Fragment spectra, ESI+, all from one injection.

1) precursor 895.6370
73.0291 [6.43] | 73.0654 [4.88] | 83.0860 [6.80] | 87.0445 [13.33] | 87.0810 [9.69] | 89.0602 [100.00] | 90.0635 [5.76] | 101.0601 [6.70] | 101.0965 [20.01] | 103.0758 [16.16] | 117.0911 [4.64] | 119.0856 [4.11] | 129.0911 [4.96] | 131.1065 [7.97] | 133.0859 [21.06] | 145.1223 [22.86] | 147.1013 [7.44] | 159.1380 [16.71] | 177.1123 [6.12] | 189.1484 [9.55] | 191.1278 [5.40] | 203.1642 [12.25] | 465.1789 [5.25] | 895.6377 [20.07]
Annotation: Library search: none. No formula scored well. Fragments with one fitting formula: 159.1380 C9H19O2+, 145.1223 C8H17O2+, 133.0859 C6H13O3+, 103.0758 C5H11O2+, 101.0965 C6H13O+, 101.0601 C5H9O2+, 89.0602 C4H9O2+, 87.0810 C5H11O+, 87.0445 C4H7O2+, 83.0860 C6H11+, 73.0291 C3H5O2+. Commonly read as 133.0859 (polyethylene glycol unit), 89.0602 (polyethylene glycol unit), though other structures fit. Elutes at 2.1 min.

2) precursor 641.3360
57.0707 [10.38] "C4H9+" | 71.0498 [7.87] "C4H7O+" | 72.8876 [5.75] | 83.0497 [31.59] "C5H7O+" | 86.0969 [7.78] | 89.0600 [6.18] | 101.0600 [8.37] "C5H9O2+" | 116.9683 [35.64] | 117.0098 [7.48] | 159.0206 [100.00] "C6H8O3P+" | 165.0309 [12.89] "C5H10O4P+" | 184.0732 [10.16] "C9H12O4+•" | 195.0356 [45.73] | 211.0522 [9.81] "C10H12O3P+" | 215.0839 [54.54] "C10H16O3P+" | 224.0861 [8.11] | 271.1444 [7.64] | 279.1335 [7.07] | 371.1992 [51.71] "C19H32O5P+" | 389.2077 [31.79] | 417.1605 [12.08] "C19H31O6P2+" | 461.9828 [6.77] | 531.3889 [7.53] | 641.3341 [46.02] "C33H55O8P2+ (precursor)"
Annotation: Likely formula C33H54O8P2 ([M+H]+, ion C33H55O8P2+). Class: Benzene and substituted derivatives. Elutes at 4.7 min.
Candidates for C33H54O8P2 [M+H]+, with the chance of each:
- CC(C)(C)c1ccc(OP(O)OCC(CO)(CO)COP(O)Oc2ccc(C(C)(C)C)cc2C(C)(C)C)c(C(C)(C)C)c1: 0.49
- CC(C)(C)c1cccc(C(C)(C)C)c1OP(O)OCC(CO)(CO)COP(O)Oc1c(C(C)(C)C)cccc1C(C)(C)C: 0.16
- something else: 0.35

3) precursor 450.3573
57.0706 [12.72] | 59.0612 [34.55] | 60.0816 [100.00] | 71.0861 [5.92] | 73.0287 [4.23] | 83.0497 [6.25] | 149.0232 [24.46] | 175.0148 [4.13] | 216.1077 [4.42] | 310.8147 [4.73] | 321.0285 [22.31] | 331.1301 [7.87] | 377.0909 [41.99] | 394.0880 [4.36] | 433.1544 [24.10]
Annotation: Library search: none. No formula scored well. Fragments with one fitting formula: 83.0497 C5H7O+, 71.0861 C5H11+. Elutes at 2.9 min.

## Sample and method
Sample origin: Homo sapiens
Acquired on: Q-Exactive MS
Study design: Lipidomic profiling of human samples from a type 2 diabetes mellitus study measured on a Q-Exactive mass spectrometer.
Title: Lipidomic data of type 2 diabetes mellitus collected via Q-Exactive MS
Tags: metabolomics
Repository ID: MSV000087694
